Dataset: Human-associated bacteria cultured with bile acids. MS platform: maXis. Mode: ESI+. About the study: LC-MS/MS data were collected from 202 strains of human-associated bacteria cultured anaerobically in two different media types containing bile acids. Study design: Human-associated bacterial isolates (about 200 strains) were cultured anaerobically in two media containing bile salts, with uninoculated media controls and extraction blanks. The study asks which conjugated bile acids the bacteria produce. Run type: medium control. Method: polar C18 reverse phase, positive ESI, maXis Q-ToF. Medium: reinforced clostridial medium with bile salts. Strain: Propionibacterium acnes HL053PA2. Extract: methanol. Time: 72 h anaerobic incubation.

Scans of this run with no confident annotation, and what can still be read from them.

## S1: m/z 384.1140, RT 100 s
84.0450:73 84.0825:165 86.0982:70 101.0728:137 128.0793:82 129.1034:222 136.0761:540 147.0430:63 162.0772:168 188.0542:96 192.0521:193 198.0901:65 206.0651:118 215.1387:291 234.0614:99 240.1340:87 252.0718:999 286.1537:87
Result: Likely S-N6-succinyladenosine, O=C(O)CC(Nc1ncnc2c1ncn2C1OC(CO)C(O)C1O)C(=O)O (C14H17N5O8, [M+H]+).
Peak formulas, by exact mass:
m/z 240.1340 C11H18N3O3+
m/z 206.0651 C7H12NO6+
m/z 192.0521 C7H6N5O2+
m/z 162.0772 C7H8N5+
m/z 136.0761 C8H10NO+
m/z 84.0450 C4H6NO+
Possible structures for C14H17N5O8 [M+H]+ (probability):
S-N6-succinyladenosine, O=C(O)CC(Nc1ncnc2c1ncn2C1OC(CO)C(O)C1O)C(=O)O: 0.76
not listed: 0.24

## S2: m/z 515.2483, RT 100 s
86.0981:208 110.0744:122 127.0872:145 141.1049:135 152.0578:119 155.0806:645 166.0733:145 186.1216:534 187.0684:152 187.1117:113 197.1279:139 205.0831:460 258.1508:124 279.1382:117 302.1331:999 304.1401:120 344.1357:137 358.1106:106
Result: C21H35N6O9+; most likely C21H34N6O9 as [M+H]+. No structure assigned. This scan alone may not settle the call.
Peak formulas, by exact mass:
m/z 358.1106 C13H18N4O8+•
m/z 344.1357 C15H22NO8+
m/z 197.1279 C10H17N2O2+
m/z 187.1117 C13H15O+
m/z 152.0578 C7H8N2O2+•
m/z 127.0872 C6H11N2O+

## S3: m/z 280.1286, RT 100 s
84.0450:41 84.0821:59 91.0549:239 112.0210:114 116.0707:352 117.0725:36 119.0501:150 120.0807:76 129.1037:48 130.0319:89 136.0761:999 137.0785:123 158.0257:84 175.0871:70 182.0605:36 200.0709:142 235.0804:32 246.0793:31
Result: Tentative composition C13H18N3O4+. Class: Carboxylic acids and derivatives.
Peak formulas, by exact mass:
m/z 200.0709 C12H10NO2+ loss of CH8N2O2
m/z 175.0871 C10H11N2O+
m/z 136.0761 C8H10NO+
m/z 120.0807 C8H10N+
m/z 116.0707 C5H10NO2+
m/z 91.0549 C7H7+
m/z 84.0450 C4H6NO+

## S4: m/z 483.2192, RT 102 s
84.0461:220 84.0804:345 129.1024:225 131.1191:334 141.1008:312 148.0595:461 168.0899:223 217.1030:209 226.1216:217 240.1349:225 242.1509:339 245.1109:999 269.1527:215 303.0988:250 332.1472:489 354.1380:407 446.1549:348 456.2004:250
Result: Small ions: 129.1024 C6H13N2O+, 84.0804 C5H10N+. Often a marker: 84.0804 (lysine or pipecolate immonium); isomers are possible. Formula: undetermined. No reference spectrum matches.

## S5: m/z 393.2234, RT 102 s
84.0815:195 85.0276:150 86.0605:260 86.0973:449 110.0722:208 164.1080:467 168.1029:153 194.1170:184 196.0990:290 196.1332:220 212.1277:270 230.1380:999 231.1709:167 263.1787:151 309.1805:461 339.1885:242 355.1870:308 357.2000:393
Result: Tentative composition C17H33N2O8+.
Peak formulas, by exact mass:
m/z 357.2000 C17H29N2O6+ loss of 2 H2O
m/z 309.1805 C16H25N2O4+ loss of CH8O4
m/z 231.1709 C11H23N2O3+
m/z 230.1380 C11H20NO4+
m/z 212.1277 C11H18NO3+
m/z 196.1332 C11H18NO2+
m/z 196.0990 C13H12N2+•
m/z 194.1170 C11H16NO2+
m/z 86.0973 C5H12N+
m/z 86.0605 C4H8NO+
m/z 85.0276 C4H5O2+
m/z 84.0815 C5H10N+

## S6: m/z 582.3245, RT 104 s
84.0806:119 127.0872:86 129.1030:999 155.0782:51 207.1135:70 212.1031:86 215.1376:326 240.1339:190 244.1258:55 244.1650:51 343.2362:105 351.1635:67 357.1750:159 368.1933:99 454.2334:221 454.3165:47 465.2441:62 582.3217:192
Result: C26H44N7O8+; most likely C26H43N7O8 as [M+H]+. No structure assigned.
Peak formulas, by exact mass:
m/z 582.3217 C26H44N7O8+ precursor
m/z 465.2441 C21H33N6O6+
m/z 368.1933 C16H26N5O5+
m/z 244.1650 C11H22N3O3+
m/z 244.1258 C5H18N5O6+
m/z 240.1339 C11H18N3O3+
m/z 212.1031 C9H14N3O3+
m/z 207.1135 C11H15N2O2+
m/z 129.1030 C6H13N2O+
m/z 127.0872 C6H11N2O+
m/z 84.0806 C5H10N+
Possible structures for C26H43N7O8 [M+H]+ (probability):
CC(C)C(NC(=O)C1CCCN1C(=O)C(CCCCN)NC(=O)C(CCC(N)=O)NC(=O)C1CCC(=O)N1)C(=O)O (in silico): 0.14
not listed: 0.86

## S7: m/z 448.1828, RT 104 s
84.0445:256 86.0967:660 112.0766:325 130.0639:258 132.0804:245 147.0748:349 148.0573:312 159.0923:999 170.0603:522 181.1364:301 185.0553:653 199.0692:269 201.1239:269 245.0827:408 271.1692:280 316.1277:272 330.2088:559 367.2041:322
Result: Tentative composition C20H26N5O7+. This scan alone may not settle the call.
Peak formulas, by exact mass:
m/z 316.1277 C16H18N3O4+
m/z 245.0827 C15H9N4+
m/z 201.1239 C9H17N2O3+
m/z 185.0553 C7H9N2O4+
m/z 170.0603 C11H8NO+
m/z 159.0923 C10H11N2+
m/z 132.0804 C9H10N+
m/z 112.0766 C6H10NO+
m/z 86.0967 C5H12N+
m/z 84.0445 C4H6NO+
Possible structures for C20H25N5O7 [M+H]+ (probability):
NC(=O)CCC(NC(=O)C(CC(=O)O)NC(=O)C(N)Cc1c[nH]c2ccccc12)C(=O)O: 0.13
NC(=O)CC(NC(=O)C(CCC(=O)O)NC(=O)C(N)Cc1c[nH]c2ccccc12)C(=O)O: 0.10
not listed: 0.77

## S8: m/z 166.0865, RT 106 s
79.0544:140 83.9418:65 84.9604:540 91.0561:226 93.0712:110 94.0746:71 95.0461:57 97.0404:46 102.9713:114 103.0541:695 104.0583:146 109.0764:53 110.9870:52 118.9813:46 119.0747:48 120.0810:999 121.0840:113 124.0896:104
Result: Likely Phenylalanine, NC(Cc1ccccc1)C(=O)O (C9H11NO2, [M+H]+). Class: Carboxylic acids and derivatives. This scan alone may not settle the call.
Peak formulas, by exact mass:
m/z 120.0810 C8H10N+ phenylalanine immonium
m/z 103.0541 C8H7+ loss of CH5NO2
m/z 79.0544 C6H7+ from *c1ccccc1
Possible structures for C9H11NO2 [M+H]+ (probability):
Phenylalanine, NC(Cc1ccccc1)C(=O)O: 0.85
not listed: 0.15

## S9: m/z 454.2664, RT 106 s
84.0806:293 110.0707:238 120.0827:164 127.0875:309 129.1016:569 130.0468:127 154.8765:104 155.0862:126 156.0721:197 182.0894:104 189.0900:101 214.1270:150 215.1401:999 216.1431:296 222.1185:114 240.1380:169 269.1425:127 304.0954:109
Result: C21H36N5O6+; most likely C21H35N5O6 as [M+H]+. No structure assigned. This scan alone may not settle the call.
Peak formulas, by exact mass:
m/z 240.1380 C16H18NO+
m/z 222.1185 C6H16N5O4+
m/z 215.1401 C10H19N2O3+
m/z 155.0862 C12H11+
m/z 129.1016 C6H13N2O+
m/z 127.0875 C6H11N2O+
m/z 110.0707 C5H8N3+
m/z 84.0806 C5H10N+
Possible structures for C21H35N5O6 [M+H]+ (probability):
CC(C)C(NC(=O)C1CCCN1C(=O)C(CCCCN)NC(=O)C1CCC(=O)N1)C(=O)O (in silico): 0.18
not listed: 0.82

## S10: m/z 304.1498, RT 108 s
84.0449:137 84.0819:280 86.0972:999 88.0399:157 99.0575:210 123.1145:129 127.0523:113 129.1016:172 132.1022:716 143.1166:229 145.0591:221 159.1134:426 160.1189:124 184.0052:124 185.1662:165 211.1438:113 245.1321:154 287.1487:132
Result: Tentative composition C12H22N3O6+.
Peak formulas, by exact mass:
m/z 287.1487 C12H21N3O5+•
m/z 211.1438 C11H19N2O2+ loss of CH3NO4
m/z 159.1134 C7H15N2O2+
m/z 132.1022 C6H14NO2+
m/z 129.1016 C6H13N2O+
m/z 88.0399 C3H6NO2+
m/z 86.0972 C5H12N+
m/z 84.0449 C4H6NO+
Possible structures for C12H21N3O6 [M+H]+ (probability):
Gly-Asp-Leu, CC(C)CC(NC(=O)C(CC(=O)O)NC(=O)CN)C(=O)O: 0.22
Asp-Gly-Leu, CC(C)CC(NC(=O)CNC(=O)C(N)CC(=O)O)C(=O)O: 0.06
Gly-Asp-Ile, CCC(C)C(NC(=O)C(CC(=O)O)NC(=O)CN)C(=O)O: 0.06
Asp-Gly-Ile, CCC(C)C(NC(=O)CNC(=O)C(N)CC(=O)O)C(=O)O: 0.06
not listed: 0.60

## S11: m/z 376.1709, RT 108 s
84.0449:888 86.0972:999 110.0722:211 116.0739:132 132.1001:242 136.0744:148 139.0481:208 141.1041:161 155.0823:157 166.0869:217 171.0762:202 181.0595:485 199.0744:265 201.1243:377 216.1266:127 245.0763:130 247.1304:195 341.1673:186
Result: Tentative composition C15H26N3O8+.
Peak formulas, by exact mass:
m/z 247.1304 C13H17N3O2+•
m/z 245.0763 C9H13N2O6+
m/z 216.1266 C13H16N2O+•
m/z 201.1243 C9H17N2O3+
m/z 199.0744 C13H11O2+
m/z 171.0762 C7H11N2O3+
m/z 166.0869 C9H12NO2+
m/z 155.0823 C7H11N2O2+
m/z 86.0972 C5H12N+
m/z 84.0449 C4H6NO+
Possible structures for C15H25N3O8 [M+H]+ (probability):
Glu-Asp-Leu, CC(C)CC(NC(=O)C(CC(=O)O)NC(=O)C(N)CCC(=O)O)C(=O)O: 0.15
Glu-Asp-Ile, CCC(C)C(NC(=O)C(CC(=O)O)NC(=O)C(N)CCC(=O)O)C(=O)O: 0.13
Leu-Asp-Glu, CC(C)CC(N)C(=O)NC(CC(=O)O)C(=O)NC(CCC(=O)O)C(=O)O: 0.05
Asp-Ile-Glu, CCC(C)C(NC(=O)C(N)CC(=O)O)C(=O)NC(CCC(=O)O)C(=O)O: 0.04
Asp-Leu-Glu, CC(C)CC(NC(=O)C(N)CC(=O)O)C(=O)NC(CCC(=O)O)C(=O)O: 0.04
not listed: 0.59

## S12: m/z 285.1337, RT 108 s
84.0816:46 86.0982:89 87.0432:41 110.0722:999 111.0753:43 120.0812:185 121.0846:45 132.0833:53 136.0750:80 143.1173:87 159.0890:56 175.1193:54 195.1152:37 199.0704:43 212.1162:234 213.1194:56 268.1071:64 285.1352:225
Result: C15H17N4O2+; most likely C15H16N4O2 as [M+H]+. No structure assigned. This scan alone may not settle the call.
Peak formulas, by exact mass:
m/z 285.1352 C15H17N4O2+ precursor
m/z 268.1071 C15H14N3O2+ loss of NH3
m/z 136.0750 C8H10NO+
m/z 120.0812 C8H10N+
m/z 110.0722 C5H8N3+
m/z 87.0432 C4H7O2+
m/z 84.0816 C5H10N+
Possible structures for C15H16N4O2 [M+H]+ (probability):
CYCLO(-HIS-PHE), O=C1NC(Cc2cnc[nH]2)C(=O)NC1Cc1ccccc1: 0.28
not listed: 0.72

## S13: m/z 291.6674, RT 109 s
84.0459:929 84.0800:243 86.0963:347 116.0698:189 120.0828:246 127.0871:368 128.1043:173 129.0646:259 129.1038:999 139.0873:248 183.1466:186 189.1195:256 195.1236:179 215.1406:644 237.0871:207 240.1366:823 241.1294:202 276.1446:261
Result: Small ions: 86.0963 C5H12N+, 84.0800 C5H10N+. Often a marker: 86.0963 (leucine or isoleucine immonium), 84.0800 (lysine or pipecolate immonium); isomers are possible. Formula: undetermined. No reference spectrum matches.

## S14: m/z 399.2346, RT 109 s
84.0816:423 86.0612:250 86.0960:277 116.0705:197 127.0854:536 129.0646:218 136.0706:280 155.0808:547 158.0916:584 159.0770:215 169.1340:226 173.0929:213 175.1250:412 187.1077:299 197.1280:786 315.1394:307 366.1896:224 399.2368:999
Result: [M+H]+ of C17H30N6O5; a weak lead is Pyroglutamylisoleucylarginine, CCC(C)C(NC(=O)C1CCC(=O)N1)C(=O)NC(CCCN=C(N)N)C(=O)O or something close to it. This scan alone may not settle the call.
Peak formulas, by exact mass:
m/z 399.2368 C17H31N6O5+ precursor
m/z 366.1896 C17H26N4O5+•
m/z 315.1394 C11H19N6O5+ loss of C6H12
m/z 197.1280 C10H17N2O2+
m/z 187.1077 C8H15N2O3+
m/z 173.0929 C7H13N2O3+
m/z 169.1340 C9H17N2O+
m/z 159.0770 C6H11N2O3+
m/z 158.0916 C6H12N3O2+
m/z 155.0808 C7H11N2O2+
m/z 116.0705 C5H10NO2+
m/z 86.0960 C5H12N+
m/z 84.0816 C5H10N+
Possible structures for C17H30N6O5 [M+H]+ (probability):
Pyroglutamylisoleucylarginine, CCC(C)C(NC(=O)C1CCC(=O)N1)C(=O)NC(CCCN=C(N)N)C(=O)O: 0.12
CC(C)CC(NC(=O)C1CCC(=O)N1)C(=O)NC(CCCN=C(N)N)C(=O)O: 0.06
not listed: 0.82

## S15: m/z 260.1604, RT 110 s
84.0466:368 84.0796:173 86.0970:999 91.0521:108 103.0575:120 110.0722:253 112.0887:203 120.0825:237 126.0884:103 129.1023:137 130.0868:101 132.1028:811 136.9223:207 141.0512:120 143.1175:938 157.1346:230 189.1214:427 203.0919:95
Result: C11H22N3O4+; most likely C11H21N3O4 as [M+H]+. No structure assigned.
Peak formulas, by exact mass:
m/z 143.1175 C7H15N2O+
m/z 132.1028 C6H14NO2+
m/z 130.0868 C6H12NO2+
m/z 129.1023 C6H13N2O+
m/z 86.0970 C5H12N+
Possible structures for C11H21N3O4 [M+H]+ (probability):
Gly-Ala-Ile, CCC(C)C(NC(=O)C(C)NC(=O)CN)C(=O)O: 0.19
Ala-Gly-Ile, CCC(C)C(NC(=O)CNC(=O)C(C)N)C(=O)O: 0.11
Gly-Ile-Ala, CCC(C)C(NC(=O)CN)C(=O)NC(C)C(=O)O: 0.06
not listed: 0.64

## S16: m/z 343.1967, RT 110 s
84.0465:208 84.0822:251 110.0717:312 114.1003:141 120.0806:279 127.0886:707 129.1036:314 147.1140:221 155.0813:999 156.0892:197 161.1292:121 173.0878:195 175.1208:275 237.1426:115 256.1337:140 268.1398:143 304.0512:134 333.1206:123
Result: Tentative composition C15H27N4O5+. This scan alone may not settle the call.

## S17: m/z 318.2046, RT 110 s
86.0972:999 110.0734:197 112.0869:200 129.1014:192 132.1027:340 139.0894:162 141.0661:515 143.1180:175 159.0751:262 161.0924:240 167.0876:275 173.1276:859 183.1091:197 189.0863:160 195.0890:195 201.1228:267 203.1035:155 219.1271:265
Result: Small ions: 132.1027 C6H14NO2+, 86.0972 C5H12N+. Often a marker: 86.0972 (leucine or isoleucine immonium); isomers are possible. Formula: undetermined. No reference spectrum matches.

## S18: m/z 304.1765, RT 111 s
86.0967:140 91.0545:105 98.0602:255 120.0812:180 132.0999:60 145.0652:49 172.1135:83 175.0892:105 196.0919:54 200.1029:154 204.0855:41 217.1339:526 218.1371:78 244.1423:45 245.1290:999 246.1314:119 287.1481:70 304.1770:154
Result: Likely N=C(N)NCCCC1NC(=O)C(Cc2ccccc2)NC1=O or a close isomer (C15H21N5O2, [M+H]+). Class: Carboxylic acids and derivatives.
Peak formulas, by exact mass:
m/z 304.1770 C15H22N5O2+ precursor
m/z 245.1290 C14H17N2O2+ loss of CH5N3
m/z 217.1339 C13H17N2O+ loss of C2H5N3O
m/z 145.0652 C10H9O+
m/z 120.0812 C8H10N+
m/z 98.0602 C5H8NO+
m/z 91.0545 C7H7+
m/z 86.0967 C5H12N+
Possible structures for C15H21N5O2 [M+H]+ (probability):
N=C(N)NCCCC1NC(=O)C(Cc2ccccc2)NC1=O: 0.73
not listed: 0.27

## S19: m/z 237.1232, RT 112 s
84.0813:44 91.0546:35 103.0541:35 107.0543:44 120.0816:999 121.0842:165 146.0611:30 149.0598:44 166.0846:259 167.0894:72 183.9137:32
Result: C12H17N2O3+; most likely C12H16N2O3 as [M+H]+. No structure assigned. Class: Carboxylic acids and derivatives. This scan alone may not settle the call.
Peak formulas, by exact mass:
m/z 149.0598 C9H9O2+ loss of C3H8N2O
m/z 120.0816 C8H10N+
m/z 84.0813 C5H10N+
Possible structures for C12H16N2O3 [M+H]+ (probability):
Ala-phe, CC(N)C(=O)NC(Cc1ccccc1)C(=O)O: 0.15
not listed: 0.85

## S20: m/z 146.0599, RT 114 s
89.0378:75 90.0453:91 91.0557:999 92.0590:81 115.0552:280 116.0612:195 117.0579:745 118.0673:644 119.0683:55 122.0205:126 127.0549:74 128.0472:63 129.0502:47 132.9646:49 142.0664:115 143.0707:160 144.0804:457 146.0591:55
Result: Ion formula C9H8NO+; adduct and structure open. This scan alone may not settle the call.

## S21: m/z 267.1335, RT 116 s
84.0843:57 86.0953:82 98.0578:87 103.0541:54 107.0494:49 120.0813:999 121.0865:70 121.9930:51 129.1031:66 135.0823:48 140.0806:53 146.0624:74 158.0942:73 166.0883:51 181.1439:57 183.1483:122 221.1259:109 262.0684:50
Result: C13H19N2O4+; most likely C13H18N2O4 as [M+H]+. No structure assigned. Class: Carboxylic acids and derivatives.
Peak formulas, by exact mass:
m/z 183.1483 C10H19N2O+ loss of C3O3
m/z 129.1031 C6H13N2O+
m/z 120.0813 C8H10N+
m/z 107.0494 C7H7O+
m/z 103.0541 C8H7+

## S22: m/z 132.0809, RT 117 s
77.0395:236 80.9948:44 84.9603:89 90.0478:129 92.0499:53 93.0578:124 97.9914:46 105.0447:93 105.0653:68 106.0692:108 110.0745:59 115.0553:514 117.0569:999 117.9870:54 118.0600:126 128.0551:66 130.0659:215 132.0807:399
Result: Ion formula C9H10N+; adduct and structure open. This scan alone may not settle the call.
Peak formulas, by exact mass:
m/z 132.0807 C9H10N+ precursor
m/z 117.0569 C8H7N+•
m/z 93.0578 C6H7N+•
m/z 92.0499 C6H6N+ loss of C3H4
m/z 77.0395 C6H5+ loss of C3H5N

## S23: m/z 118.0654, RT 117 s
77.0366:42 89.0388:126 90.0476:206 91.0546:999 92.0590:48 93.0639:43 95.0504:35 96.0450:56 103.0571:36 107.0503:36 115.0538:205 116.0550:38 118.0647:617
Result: Ion formula C8H8N+; adduct and structure open. This scan alone may not settle the call.
Peak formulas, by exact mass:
m/z 118.0647 C8H8N+ precursor
m/z 91.0546 C7H7+ loss of HCN
m/z 89.0388 C7H5+ loss of CH3N

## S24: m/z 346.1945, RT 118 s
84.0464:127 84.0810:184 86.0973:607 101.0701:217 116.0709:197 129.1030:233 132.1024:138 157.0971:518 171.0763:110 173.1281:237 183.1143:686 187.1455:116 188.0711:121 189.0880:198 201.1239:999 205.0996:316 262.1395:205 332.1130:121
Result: Small ions: 132.1024 C6H14NO2+, 129.1030 C6H13N2O+, 116.0709 C5H10NO2+, 101.0701 C4H9N2O+, 86.0973 C5H12N+, 84.0810 C5H10N+. Often a marker: 86.0973 (leucine or isoleucine immonium), 84.0810 (lysine or pipecolate immonium); isomers are possible. Formula: undetermined. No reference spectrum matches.

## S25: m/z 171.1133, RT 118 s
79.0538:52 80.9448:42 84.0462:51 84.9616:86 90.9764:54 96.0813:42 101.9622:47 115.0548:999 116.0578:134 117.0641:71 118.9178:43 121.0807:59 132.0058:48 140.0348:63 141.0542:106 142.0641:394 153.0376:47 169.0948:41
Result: Tentative composition C8H15N2O2+. Some main peaks are unassigned, so the spectrum may be mixed.
